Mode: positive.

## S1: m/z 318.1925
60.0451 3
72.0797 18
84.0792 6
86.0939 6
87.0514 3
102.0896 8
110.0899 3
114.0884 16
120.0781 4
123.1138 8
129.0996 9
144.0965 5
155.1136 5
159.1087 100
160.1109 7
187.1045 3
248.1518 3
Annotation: By mass alone: 84.0792 C5H10N+, 72.0797 C4H10N+. Observed at 2.4 min.

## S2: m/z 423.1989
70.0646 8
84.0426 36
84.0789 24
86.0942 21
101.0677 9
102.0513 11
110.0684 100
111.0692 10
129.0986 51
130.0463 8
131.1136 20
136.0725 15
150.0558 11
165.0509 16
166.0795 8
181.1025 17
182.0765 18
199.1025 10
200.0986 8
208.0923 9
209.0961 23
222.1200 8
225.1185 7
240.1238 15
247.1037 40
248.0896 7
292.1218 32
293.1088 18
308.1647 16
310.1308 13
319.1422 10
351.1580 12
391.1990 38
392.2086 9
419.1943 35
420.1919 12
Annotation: By mass alone: 70.0646 C4H8N+. Observed at 2.4 min.

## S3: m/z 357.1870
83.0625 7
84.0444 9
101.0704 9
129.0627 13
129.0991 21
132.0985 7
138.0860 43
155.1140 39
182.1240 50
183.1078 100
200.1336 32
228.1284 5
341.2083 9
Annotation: By mass alone: 101.0704 C4H9N2O+, 84.0444 C4H6NO+. Observed at 2.3 min.

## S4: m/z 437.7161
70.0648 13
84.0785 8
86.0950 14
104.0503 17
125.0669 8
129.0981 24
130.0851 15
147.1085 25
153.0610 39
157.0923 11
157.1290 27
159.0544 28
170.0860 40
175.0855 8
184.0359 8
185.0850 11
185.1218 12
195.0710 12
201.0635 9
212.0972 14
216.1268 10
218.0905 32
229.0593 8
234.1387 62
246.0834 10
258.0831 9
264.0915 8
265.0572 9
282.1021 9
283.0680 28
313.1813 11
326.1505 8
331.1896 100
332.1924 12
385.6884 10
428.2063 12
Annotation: By mass alone: 86.0950 C5H12N+, 70.0648 C4H8N+. Observed at 2.5 min.

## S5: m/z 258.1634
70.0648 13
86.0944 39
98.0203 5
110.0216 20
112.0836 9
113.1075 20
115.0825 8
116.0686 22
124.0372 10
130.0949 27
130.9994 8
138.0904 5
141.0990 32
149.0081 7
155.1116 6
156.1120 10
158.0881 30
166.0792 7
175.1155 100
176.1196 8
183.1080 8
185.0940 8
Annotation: By mass alone: 113.1075 C6H13N2+, 70.0648 C4H8N+. Observed at 2.2 min.

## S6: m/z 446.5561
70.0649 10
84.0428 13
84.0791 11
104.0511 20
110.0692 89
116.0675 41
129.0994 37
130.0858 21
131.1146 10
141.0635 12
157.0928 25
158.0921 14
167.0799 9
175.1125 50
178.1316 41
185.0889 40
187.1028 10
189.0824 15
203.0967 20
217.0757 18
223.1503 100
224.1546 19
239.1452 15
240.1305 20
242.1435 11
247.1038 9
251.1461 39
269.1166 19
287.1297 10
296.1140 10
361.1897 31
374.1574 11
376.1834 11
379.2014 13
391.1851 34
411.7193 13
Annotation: By mass alone: 84.0791 C5H10N+, 70.0649 C4H8N+. Observed at 2.1 min.

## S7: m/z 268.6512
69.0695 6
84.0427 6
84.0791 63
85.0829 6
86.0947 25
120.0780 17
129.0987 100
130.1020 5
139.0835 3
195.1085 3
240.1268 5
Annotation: Unknown. Observed at 2.4 min.

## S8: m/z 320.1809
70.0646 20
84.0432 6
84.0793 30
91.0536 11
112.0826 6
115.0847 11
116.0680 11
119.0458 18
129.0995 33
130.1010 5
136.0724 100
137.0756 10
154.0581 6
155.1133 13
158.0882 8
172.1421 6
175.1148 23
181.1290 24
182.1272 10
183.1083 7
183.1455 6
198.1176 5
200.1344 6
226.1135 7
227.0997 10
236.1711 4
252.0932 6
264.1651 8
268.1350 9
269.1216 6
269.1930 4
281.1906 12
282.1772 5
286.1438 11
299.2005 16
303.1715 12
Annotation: By mass alone: 91.0536 C7H7+, 84.0793 C5H10N+, 70.0646 C4H8N+. Often a marker: 84.0793 (lysine or pipecolate immonium), 70.0646 (proline immonium); isomers are possible. Observed at 2.1 min.

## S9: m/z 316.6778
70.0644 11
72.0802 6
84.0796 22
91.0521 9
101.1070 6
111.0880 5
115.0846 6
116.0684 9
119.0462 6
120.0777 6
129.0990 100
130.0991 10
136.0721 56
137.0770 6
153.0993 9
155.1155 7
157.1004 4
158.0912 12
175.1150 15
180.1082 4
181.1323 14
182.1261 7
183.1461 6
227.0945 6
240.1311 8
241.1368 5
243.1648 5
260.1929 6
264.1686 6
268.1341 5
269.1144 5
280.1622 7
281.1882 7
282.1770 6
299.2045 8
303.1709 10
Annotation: By mass alone: 101.1070 C5H13N2+, 84.0796 C5H10N+, 72.0802 C4H10N+, 70.0644 C4H8N+. Often a marker: 84.0796 (lysine or pipecolate immonium); isomers are possible. Observed at 2.1 min.

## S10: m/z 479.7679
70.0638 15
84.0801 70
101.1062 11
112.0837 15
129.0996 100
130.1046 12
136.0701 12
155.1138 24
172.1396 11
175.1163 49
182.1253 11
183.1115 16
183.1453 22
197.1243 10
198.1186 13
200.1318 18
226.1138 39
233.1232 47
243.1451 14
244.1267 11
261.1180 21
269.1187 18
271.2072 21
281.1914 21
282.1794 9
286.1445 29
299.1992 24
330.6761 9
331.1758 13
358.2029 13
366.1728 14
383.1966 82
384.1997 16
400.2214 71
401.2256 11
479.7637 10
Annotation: By mass alone: 101.1062 C5H13N2+, 84.0801 C5H10N+, 70.0638 C4H8N+. Often a marker: 84.0801 (lysine or pipecolate immonium), 70.0638 (proline immonium); isomers are possible. Observed at 2.1 min.

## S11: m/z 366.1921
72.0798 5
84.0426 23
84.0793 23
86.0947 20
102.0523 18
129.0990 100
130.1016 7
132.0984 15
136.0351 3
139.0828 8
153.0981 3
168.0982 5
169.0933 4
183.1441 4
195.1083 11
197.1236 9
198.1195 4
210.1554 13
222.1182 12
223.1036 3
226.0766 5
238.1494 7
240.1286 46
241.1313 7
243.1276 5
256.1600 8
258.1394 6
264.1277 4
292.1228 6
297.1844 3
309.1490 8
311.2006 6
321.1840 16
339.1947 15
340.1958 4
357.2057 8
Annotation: By mass alone: 84.0793 C5H10N+, 72.0798 C4H10N+. Often a marker: 84.0793 (lysine or pipecolate immonium); isomers are possible. Observed at 2.3 min.

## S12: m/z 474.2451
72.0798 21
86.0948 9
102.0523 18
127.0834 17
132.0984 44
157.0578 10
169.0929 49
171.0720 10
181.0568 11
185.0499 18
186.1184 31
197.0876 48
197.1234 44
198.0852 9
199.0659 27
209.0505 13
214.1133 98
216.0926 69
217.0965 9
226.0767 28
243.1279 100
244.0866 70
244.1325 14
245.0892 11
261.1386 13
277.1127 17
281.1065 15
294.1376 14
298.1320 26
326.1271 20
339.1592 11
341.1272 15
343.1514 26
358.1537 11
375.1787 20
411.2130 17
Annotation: By mass alone: 86.0948 C5H12N+, 72.0798 C4H10N+. Observed at 2.3 min.

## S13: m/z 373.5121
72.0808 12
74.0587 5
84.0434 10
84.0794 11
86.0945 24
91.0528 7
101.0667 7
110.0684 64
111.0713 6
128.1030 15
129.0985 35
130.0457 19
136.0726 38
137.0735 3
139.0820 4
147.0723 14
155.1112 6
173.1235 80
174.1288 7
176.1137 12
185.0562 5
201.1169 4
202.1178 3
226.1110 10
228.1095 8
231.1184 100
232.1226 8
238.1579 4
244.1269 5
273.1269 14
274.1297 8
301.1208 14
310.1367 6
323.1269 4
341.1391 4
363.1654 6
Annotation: By mass alone: 84.0794 C5H10N+, 74.0587 C3H8NO+, 72.0808 C4H10N+. Observed at 2.5 min.

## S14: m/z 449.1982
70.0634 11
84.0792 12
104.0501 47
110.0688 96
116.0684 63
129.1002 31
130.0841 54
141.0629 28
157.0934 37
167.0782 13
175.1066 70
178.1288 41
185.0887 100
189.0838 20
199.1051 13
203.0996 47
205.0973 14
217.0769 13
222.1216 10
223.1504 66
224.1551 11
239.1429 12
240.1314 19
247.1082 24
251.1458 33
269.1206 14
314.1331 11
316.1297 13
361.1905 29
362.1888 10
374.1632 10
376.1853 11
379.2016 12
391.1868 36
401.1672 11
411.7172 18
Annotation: Precursor loses C2H5NO2 to 374.1632. By mass alone: 104.0501 C7H6N+, 84.0792 C5H10N+. Observed at 2.0 min.

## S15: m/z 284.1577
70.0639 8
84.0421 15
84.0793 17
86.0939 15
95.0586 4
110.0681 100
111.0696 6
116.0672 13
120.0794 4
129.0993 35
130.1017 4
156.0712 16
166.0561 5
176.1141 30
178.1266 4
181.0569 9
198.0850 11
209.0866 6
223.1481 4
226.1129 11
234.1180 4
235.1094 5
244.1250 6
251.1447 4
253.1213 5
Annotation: By mass alone: 84.0793 C5H10N+, 70.0639 C4H8N+. Often a marker: 84.0793 (lysine or pipecolate immonium); isomers are possible. Observed at 2.4 min.

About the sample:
Species: Mus musculus
Mass spectrometer: impact
Preparation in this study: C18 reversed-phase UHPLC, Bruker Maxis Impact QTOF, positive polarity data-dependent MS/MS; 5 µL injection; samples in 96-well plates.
Run details: method: C18 RP-UHPLC, Bruker Maxis Impact, positive mode LC-MS/MS
